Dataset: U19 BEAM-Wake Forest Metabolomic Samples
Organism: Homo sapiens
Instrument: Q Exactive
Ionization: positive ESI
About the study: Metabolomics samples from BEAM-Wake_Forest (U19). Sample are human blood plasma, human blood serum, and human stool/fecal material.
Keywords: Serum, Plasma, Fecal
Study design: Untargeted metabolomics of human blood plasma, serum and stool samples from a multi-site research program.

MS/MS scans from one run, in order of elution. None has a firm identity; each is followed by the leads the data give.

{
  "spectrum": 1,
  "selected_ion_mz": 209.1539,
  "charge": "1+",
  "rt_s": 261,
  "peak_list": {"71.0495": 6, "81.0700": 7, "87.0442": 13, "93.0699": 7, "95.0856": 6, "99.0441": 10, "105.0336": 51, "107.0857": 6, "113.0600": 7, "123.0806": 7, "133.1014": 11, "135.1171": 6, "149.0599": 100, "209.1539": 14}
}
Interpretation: Ion C13H21O2+, likely [M+H]+ of C13H20O2; structure open. Some main peaks are unassigned, so the spectrum may be mixed.

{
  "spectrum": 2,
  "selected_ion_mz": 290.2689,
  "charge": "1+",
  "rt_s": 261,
  "peak_list": {"57.0703": [8, "C4H9+"], "69.0701": [7, "C5H9+"], "74.0603": [7, "C3H8NO+"], "81.0700": [10, "C6H9+"], "88.0757": [9, "C4H10NO+"], "95.0855": [8, "C7H11+"], "109.1013": [7, "C8H13+"], "122.0815": [8, "C4H12NO3+"], "135.0806": 7, "166.0863": 14, "242.2478": [37, "C15H32NO+ (CH4O2 lost)"], "243.2513": 7, "273.1859": 9, "290.2690": [100, "C16H36NO3+ (precursor)"]}
}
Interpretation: Ion formula C16H36NO3+; adduct and structure open. This scan alone may not settle the call. Estimated probability 0.96.
Candidates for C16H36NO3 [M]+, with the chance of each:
- dodecyl-hydroxy-bis(2-hydroxyethyl)azanium, CCCCCCCCCCCC[N+](O)(CCO)CCO 0.30
- other 0.70

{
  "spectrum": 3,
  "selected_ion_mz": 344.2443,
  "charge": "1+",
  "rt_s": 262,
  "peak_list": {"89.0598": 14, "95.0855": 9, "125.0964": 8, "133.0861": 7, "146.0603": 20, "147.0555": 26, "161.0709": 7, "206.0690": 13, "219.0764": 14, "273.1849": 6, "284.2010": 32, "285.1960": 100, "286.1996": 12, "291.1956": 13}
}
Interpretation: Best ion formula, uncertain: C18H34NO5+. This scan alone may not settle the call.

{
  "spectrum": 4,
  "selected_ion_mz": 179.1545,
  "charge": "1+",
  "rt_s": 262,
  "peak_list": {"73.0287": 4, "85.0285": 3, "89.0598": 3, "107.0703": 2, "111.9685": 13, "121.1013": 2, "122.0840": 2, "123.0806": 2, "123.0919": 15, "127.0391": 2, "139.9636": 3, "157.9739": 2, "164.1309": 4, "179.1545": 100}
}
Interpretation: Best ion formula, uncertain: C11H19N2+.

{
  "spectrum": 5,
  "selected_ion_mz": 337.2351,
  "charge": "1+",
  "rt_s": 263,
  "peak_list": {"81.0700": [9, "C6H9+"], "83.0493": [7, "C5H7O+"], "93.0698": [9, "C7H9+"], "95.0856": [7, "C7H11+"], "107.0856": [10, "C8H11+"], "109.1014": [8, "C8H13+"], "119.0857": [9, "C9H11+"], "121.1015": [6, "C9H13+"], "123.0806": [7, "C8H11O+"], "127.0756": [14, "C7H11O2+"], "137.0964": [7, "C9H13O+"], "151.1118": [7, "C10H15O+"], "319.2257": [8, "C18H32NaO3+ (H2O lost)"], "337.2351": [100, "C18H34NaO4+ (precursor)"]}
}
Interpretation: A weak lead: FA 18:1;O2, C18H34O4, [M+Na]+. This ion alone may not settle the call. Estimated probability 0.59.

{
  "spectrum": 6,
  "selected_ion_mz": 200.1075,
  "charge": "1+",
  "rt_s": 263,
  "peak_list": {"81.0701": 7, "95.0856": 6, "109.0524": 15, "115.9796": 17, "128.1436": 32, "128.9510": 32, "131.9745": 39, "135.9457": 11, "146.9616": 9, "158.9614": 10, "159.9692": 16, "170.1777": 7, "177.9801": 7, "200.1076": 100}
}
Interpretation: Best ion formula, uncertain: C13H14NO+. This spectrum alone may not be enough to confirm it. Some main peaks are unassigned, so the spectrum may be mixed.

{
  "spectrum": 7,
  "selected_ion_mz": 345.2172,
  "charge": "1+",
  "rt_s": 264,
  "peak_list": {"67.0546": [10, "C5H7+"], "81.0700": [14, "C6H9+"], "89.0598": 11, "95.0856": [12, "C7H11+"], "109.1014": [12, "C8H13+"], "146.0603": [23, "C9H8NO+"], "147.0556": [30, "C8H7N2O+"], "206.0689": [12, "C10H10N2O3+•"], "219.0766": [16, "C11H11N2O3+"], "284.2009": [31, "C19H26NO+ (CH3NO2 lost)"], "285.1958": [100, "C18H25N2O+ (C2H4O2 lost)"], "286.1998": 21, "293.2117": 16, "345.2175": [97, "C20H29N2O3+ (precursor)"]}
}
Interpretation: Ion C20H29N2O3+, likely [M+H]+ of C20H28N2O3; structure open. This scan alone may not settle the call. Estimated probability 0.78.

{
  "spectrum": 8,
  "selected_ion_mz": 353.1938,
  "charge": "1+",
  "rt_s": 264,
  "peak_list": {"55.0548": [3, "C4H7+"], "81.0700": [7, "C6H9+"], "93.0699": [15, "C7H9+"], "95.0855": [8, "C7H11+"], "107.0857": [8, "C8H11+"], "109.0650": [4, "C7H9O+"], "111.0806": [5, "C7H11O+"], "121.1013": [4, "C9H13+"], "167.1068": [6, "C10H15O2+"], "301.1803": 4, "317.2110": 4, "319.1905": 4, "335.2191": 10, "353.1937": [100, "C17H30NaO6+ (precursor)"]}
}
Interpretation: Ion C17H30NaO6+, likely [M+Na]+ of C17H30O6; structure open. This ion alone may not settle the call. Estimated probability 0.77.
